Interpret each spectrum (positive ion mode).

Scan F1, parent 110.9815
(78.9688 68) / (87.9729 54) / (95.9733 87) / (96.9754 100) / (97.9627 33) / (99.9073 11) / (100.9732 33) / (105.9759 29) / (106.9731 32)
Likely inorganic or metal-containing ion. This scan alone may not settle the call. RT = 5.8 min

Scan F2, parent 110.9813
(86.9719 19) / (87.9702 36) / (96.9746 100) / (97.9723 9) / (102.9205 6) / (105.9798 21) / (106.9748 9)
Likely inorganic or metal-containing ion. RT = 5.9 min

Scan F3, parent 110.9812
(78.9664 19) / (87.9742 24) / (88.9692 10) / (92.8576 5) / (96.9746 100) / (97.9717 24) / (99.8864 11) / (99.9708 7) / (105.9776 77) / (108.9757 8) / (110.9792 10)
Likely inorganic or metal-containing ion. RT = 5.9 min

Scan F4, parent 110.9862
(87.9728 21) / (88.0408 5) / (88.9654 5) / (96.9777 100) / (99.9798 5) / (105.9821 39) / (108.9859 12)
Likely inorganic or metal-containing ion. RT = 6.4 min

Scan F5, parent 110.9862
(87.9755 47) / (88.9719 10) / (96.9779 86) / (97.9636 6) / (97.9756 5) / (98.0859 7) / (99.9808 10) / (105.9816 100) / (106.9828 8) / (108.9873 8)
Likely inorganic or metal-containing ion. RT = 6.4 min

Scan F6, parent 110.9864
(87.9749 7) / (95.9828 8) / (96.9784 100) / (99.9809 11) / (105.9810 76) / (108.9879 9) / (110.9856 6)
Likely inorganic or metal-containing ion. This scan alone may not settle the call. RT = 6.4 min

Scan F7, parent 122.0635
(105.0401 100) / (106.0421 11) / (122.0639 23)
Tentative composition C4H12NOS+. This scan alone may not settle the call. RT = 6.8 min

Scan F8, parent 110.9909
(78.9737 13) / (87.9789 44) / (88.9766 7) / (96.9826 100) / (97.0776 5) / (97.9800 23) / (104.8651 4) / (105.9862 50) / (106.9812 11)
Likely inorganic or metal-containing ion. RT = 7.0 min

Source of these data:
Study organism: Homo sapiens
Mass spectrometer: maXis
This injection: material: culture supernatant; setting: aerobic; method: C18 reverse phase, positive ESI, maXis Impact HD; extract: SPE, 100% methanol elution; strain: Actinomyces cardiffensis F0333; medium: tryptic soy broth
Study: HMP cultures full set
Repository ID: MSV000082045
